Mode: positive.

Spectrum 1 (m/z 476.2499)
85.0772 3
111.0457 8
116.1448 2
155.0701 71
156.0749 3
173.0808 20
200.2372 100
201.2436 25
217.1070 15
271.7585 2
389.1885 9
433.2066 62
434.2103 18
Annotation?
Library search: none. Candidate ion formulas, none certain: C22H38NO10+ 0.54. Top candidate: [M+NH4]+ of C22H34O10. Under C22H38NO10+: fragments: 433.2066 C20H33O10+, 217.1070 C10H17O5+, 200.2372 C13H30N+. Eluted at 643 s.

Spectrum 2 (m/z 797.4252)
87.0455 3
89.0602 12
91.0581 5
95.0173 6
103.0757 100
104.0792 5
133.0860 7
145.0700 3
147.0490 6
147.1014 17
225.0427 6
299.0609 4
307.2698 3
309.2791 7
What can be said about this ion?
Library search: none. No confident formula. Low-mass fragments fit 103.0757 C5H11O2+, 89.0602 C4H9O2+. Eluted at 644 s.

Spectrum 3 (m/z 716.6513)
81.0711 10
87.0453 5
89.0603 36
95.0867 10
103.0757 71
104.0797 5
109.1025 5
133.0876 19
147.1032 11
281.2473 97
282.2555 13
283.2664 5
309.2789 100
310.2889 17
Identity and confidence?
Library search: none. No confident formula. Low-mass fragments fit 103.0757 C5H11O2+, 95.0867 C7H11+, 89.0603 C4H9O2+. Often a marker: 89.0603 (polyethylene glycol unit); isomers are possible. Eluted at 645 s.

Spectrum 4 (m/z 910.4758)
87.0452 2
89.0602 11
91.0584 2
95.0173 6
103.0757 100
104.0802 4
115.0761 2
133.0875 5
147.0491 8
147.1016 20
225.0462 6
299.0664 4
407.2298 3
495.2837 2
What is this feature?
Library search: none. No confident formula. Low-mass fragments fit 103.0757 C5H11O2+, 89.0602 C4H9O2+. Eluted at 646 s.

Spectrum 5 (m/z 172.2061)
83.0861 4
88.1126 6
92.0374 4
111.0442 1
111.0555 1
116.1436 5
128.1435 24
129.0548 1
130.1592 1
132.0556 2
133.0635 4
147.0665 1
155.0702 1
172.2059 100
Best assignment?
C11H26N+; most likely C11H25N as [M+H]+. No structure assigned. Eluted at 647 s.
Peak assignments: 83.0861: C6H11+ (loss of C5H15N); 88.1126: C5H14N+ (loss of C6H12); 116.1436: C7H18N+ (loss of C4H8); 128.1435: C8H18N+ (loss of C3H8); 130.1592: C8H20N+ (loss of C3H6); 172.2059: precursor

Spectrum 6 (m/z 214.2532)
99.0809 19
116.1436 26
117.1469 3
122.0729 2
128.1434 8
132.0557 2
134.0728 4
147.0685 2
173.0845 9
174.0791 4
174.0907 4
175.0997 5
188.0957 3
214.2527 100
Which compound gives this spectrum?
Best ion formula, uncertain: C14H32N+. A better scan would help confirm this. Eluted at 647 s.

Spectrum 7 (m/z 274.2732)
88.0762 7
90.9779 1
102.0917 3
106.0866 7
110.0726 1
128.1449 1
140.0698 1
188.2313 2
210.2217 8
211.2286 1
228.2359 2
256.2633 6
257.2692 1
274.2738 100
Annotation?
The ion is C16H36NO2+. A better scan would help confirm this. Eluted at 648 s.
Peak assignments: 88.0762: C4H10NO+; 102.0917: C5H12NO+; 106.0866: C4H12NO2+; 210.2217: C14H28N+ (loss of C2H8O2); 256.2633: C16H34NO+ (loss of H2O); 274.2738: precursor
Structure candidates, most likely first: Palmitic acid, CCCCCCCCCCCCCCCC(=O)O as [M+NH4]+: 0.29; Lauryldiethanolamine, CCCCCCCCCCCCN(CCO)CCO as [M+H]+: 0.11; other: 0.60

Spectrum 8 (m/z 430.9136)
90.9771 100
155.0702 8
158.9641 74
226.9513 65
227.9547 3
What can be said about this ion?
Reads as salt cluster ion (C6H6O12Na7+). Eluted at 649 s.

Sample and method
Species: Homo sapiens
Instrument: Q Exactive
Preparation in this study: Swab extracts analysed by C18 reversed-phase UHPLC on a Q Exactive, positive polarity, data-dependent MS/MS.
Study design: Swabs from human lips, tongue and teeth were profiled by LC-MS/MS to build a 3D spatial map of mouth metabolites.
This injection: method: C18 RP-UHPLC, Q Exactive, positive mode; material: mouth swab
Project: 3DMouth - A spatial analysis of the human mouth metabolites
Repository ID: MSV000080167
